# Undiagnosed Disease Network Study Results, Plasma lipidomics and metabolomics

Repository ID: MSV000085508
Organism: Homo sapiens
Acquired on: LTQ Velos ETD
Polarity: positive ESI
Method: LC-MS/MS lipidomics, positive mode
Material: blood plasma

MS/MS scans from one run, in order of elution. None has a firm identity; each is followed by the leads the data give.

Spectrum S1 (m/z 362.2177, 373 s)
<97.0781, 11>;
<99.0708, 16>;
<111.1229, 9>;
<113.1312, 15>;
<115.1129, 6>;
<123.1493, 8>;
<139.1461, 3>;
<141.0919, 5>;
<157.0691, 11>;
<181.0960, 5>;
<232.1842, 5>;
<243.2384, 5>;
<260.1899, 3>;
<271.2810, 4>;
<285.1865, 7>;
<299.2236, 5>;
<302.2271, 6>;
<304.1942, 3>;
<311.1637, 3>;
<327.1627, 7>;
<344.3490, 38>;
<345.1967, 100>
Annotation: Composition C17H32NO7+; not identified further. This scan alone may not settle the call.

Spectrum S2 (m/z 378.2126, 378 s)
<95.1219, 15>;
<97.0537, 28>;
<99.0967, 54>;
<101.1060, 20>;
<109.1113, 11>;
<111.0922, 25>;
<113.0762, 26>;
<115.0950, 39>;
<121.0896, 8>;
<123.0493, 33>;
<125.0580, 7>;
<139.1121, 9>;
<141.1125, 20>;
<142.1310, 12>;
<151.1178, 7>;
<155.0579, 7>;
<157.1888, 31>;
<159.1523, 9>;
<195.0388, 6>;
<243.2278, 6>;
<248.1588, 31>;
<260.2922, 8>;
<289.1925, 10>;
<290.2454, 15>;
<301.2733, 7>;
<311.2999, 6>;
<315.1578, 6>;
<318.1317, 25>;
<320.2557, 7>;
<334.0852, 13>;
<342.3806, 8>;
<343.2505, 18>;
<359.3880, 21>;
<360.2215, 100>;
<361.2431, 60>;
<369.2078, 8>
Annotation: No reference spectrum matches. Formula: undetermined. Low-mass fragments fit 139.1121 C9H15O+, 111.0922 C6H11N2+.

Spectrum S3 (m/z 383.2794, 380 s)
<121.0649, 100> (C8H9O+);
<133.0862, 48>;
<147.0807, 12> (C10H11O+);
<165.0913, 94> (C10H13O2+);
<177.1124, 11>;
<183.1020, 8> (C10H15O3+);
<209.1176, 27> (C12H17O3+);
<227.1284, 6> (C12H19O4+);
<233.1904, 18> (C16H25O+ (*CCOc1ccc(C(C)(C)CC(C)(C)C)cc1));
<271.1544, 84> (C14H23O5+ (*c1ccc(OCCOCCOCCOCCO)cc1));
<277.2168, 18> (C18H29O2+ (*CCOCCOc1ccc(C(C)(C)CC(C)(C)C)cc1));
<365.3221, 3>
Annotation: [M+H]+ of C22H38O5, probably Triton X-45(n=4), CC(C)(C)CC(C)(C)c1ccc(OCCOCCOCCOCCO)cc1. (p = 0.75).
Ranked candidates for C22H38O5 [M+H]+: Triton X-45(n=4), CC(C)(C)CC(C)(C)c1ccc(OCCOCCOCCOCCO)cc1, p=0.75; other, p=0.25

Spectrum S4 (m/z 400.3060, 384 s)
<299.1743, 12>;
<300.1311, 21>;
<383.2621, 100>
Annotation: Best ion formula, uncertain: C22H42NO5+. This scan alone may not settle the call. Some main peaks are unassigned, so the spectrum may be mixed.

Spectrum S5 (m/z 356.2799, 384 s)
<121.0649, 38> (C8H9O+);
<133.0861, 18>;
<139.0757, 6> (C8H11O2+);
<147.0806, 3>;
<165.0913, 53> (C10H13O2+);
<209.1175, 6>;
<227.1282, 100> (C12H19O4+)
Annotation: Tentatively CC(C)(C)CC(C)(C)c1ccc(OCCOCCOCCO)cc1 (C20H34O4, [M+NH4]+). Likely class: Benzene and substituted derivatives. (p = 0.65).
Ranked candidates for C20H34O4 [M+NH4]+: CC(C)(C)CC(C)(C)c1ccc(OCCOCCOCCO)cc1, p=0.65; CCCCCC(C)(C)c1ccc(OCCOCCOCCO)cc1, p=0.06; other, p=0.29

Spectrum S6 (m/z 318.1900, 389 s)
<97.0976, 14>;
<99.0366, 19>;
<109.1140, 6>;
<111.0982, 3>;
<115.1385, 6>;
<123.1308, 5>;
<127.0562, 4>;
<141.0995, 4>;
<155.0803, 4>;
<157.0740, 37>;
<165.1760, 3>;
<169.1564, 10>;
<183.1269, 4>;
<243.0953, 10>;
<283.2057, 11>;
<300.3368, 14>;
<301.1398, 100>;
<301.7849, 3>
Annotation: Composition C15H28NO6+; not identified further. This scan alone may not settle the call.

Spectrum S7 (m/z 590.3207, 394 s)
<104.1070, 37> (C5H14NO+);
<121.0649, 3>;
<133.0862, 12>;
<146.9821, 9> (C2H5NaO4P+);
<165.0913, 4> (C10H13O2+);
<247.2062, 7> (C17H27O+);
<291.2325, 10> (C19H31O2+);
<407.2563, 4>;
<531.2490, 100> (C27H41NaO7P+)
Annotation: Tentatively the lipid LPC 22:6 (C30H50NO7P, [M+Na]+). (p = 0.64)

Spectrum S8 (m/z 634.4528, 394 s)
<121.0648, 20> (C8H9O+);
<131.0703, 8> (C6H11O3+);
<133.0861, 100> (C6H13O3+);
<147.0807, 14> (C10H11O+);
<149.0964, 7> (C10H13O+);
<163.1120, 5> (C11H15O+);
<165.0913, 26> (C10H13O2+);
<175.0967, 4>;
<177.1124, 22> (C8H17O4+);
<191.1071, 5> (C12H15O2+);
<193.1221, 5> (C12H17O2+);
<209.1174, 11> (C12H17O3+);
<221.1389, 4> (C10H21O5+);
<247.2061, 50> (C17H27O+);
<273.2215, 7> (C19H29O+);
<291.2323, 84> (C19H31O2+);
<335.2590, 4> (C21H35O3+)
Annotation: Tentatively Nonoxynol-9, CCCCCCCCCc1ccc(OCCOCCOCCOCCOCCOCCOCCOCCOCCO)cc1 (C33H60O10, [M+NH4]+). Likely class: Phenol ethers. (p = 0.52).
Ranked candidates for C33H60O10 [M+NH4]+: Nonoxynol-9, CCCCCCCCCc1ccc(OCCOCCOCCOCCOCCOCCOCCOCCOCCO)cc1, p=0.52; CCC(C)CCC(CC)c1ccc(OCCOCCOCCOCCOCCOCCOCCOCCOCCO)cc1, p=0.07; CCC(C)CC(C)(CC)c1ccc(OCCOCCOCCOCCOCCOCCOCCOCCOCCO)cc1, p=0.06; CCCCCCC(C)(C)c1ccc(OCCOCCOCCOCCOCCOCCOCCOCCOCCO)cc1, p=0.05; other, p=0.30
